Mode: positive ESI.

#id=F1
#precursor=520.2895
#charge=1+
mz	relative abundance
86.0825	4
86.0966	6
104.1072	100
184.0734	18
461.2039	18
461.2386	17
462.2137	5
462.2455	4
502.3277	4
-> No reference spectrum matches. Ranked ion formulas (unconfirmed): C28H42NO8+, score 0.51. Low-mass fragments fit 104.1072 C5H14NO+, 86.0966 C5H12N+. Possible markers: 104.1072 (choline). Retention time: 739 s.

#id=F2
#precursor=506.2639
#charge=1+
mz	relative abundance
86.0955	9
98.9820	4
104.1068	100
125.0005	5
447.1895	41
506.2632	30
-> Probably LPC 14:0, C22H46NO7P, as [M+K]+. Estimated probability 0.82. Retention time: 747 s.
Peak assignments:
- 86.0955 C5H12N+
- 104.1068 C5H14NO+
- 447.1895 C19H37KO7P+ loss of C3H9N
- 506.2632 precursor

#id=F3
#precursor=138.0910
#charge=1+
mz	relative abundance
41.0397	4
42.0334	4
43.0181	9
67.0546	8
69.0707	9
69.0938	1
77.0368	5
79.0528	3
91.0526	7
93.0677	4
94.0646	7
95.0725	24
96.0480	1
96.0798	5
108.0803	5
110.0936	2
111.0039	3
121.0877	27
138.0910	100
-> Likely formula C8H11NO ([M+H]+, ion C8H12NO+). Estimated probability 0.71. Retention time: 755 s.
Candidates, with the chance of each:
- 2,4,6-Trimethylpyridine 1-oxide, Cc1cc(C)[n+]([O-])c(C)c1 as [M+H]+: 0.25
- 1-hydroxy-2,4,5-trimethylpyridin-1-ium, Cc1cc(C)[n+](O)cc1C as [M]+: 0.13
- 1-hydroxy-2,3,6-trimethylpyridin-1-ium, Cc1ccc(C)[n+](O)c1C as [M]+: 0.09
- 1-hydroxy-2,3,4-trimethylpyridin-1-ium, Cc1cc[n+](O)c(C)c1C as [M]+: 0.07
- 2,3,5-trimethyl-1-oxidopyridin-1-ium, Cc1cc(C)c(C)[n+]([O-])c1 as [M+H]+: 0.04
- not listed: 0.42
Peak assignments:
- 42.0334 C2H4N+ loss of C6H8O
- 43.0181 C2H3O+ loss of C6H9N
- 67.0546 C5H7+ loss of C3H5NO
- 69.0707 C5H9+ loss of C3H3NO
- 94.0646 C6H8N+ loss of C2H4O
- 96.0798 C6H10N+ loss of C2H2O
- 108.0803 C7H10N+ loss of CH2O
- 121.0877 C8H11N+•
- 138.0910 precursor

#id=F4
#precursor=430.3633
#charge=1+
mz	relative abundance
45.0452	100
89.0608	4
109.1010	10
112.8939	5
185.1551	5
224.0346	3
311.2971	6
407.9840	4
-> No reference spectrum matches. Ranked ion formulas (unconfirmed): C23H48N3O4+, score 0.45. Low-mass fragments fit 109.1010 C8H13+. Retention time: 764 s.

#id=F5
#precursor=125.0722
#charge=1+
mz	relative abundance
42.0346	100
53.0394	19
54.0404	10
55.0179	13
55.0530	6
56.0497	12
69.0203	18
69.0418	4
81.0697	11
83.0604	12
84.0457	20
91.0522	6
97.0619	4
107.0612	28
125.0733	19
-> Likely formula C6H8N2O ([M+H]+, ion C6H9N2O+). Estimated probability 0.83. Retention time: 769 s.
Peak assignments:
- 42.0346 C2H4N+ loss of C4H5NO
- 53.0394 C4H5+ loss of C2H4N2O
- 55.0179 C3H3O+ loss of C3H6N2
- 56.0497 C3H6N+ loss of C3H3NO
- 83.0604 C4H7N2+ loss of C2H2O

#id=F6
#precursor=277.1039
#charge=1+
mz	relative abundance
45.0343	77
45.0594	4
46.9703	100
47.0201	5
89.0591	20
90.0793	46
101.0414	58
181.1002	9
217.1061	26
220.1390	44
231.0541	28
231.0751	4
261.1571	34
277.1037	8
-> Tentative composition C10H22KO6+. This ion alone may not settle the call. Some main peaks are unassigned, so the spectrum may be mixed. Retention time: 775 s.

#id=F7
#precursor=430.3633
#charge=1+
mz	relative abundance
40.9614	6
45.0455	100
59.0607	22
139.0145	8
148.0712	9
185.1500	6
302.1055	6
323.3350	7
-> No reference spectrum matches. Ranked ion formulas (unconfirmed): C23H48N3O4+, score 0.57. If right, neutral C23H47N3O4, [M+H]+. Assuming C23H48N3O4+: fragments: 148.0712 C4H10N3O3+, 59.0607 C2H7N2+. Retention time: 798 s.

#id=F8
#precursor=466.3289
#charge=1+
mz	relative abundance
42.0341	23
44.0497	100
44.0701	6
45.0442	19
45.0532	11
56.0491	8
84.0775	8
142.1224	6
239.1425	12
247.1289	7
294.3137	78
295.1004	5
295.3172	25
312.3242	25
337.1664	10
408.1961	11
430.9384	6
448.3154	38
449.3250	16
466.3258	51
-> Probably LPE O-18:1, C23H48NO6P, as [M+H]+. Estimated probability 0.79. Retention time: 867 s.
Peak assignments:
- 42.0341 C2H4N+
- 44.0497 C2H6N+
- 56.0491 C3H6N+
- 142.1224 C8H16NO+
- 239.1425 C17H19O+
- 294.3137 C20H40N+ loss of C3H9O6P
- 312.3242 C20H42NO+ loss of C3H7O5P
- 448.3154 C23H47NO5P+ loss of H2O
- 466.3258 precursor

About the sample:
Species: Homo sapiens
Instrument: 6545 Q-TOF LC/MS
Data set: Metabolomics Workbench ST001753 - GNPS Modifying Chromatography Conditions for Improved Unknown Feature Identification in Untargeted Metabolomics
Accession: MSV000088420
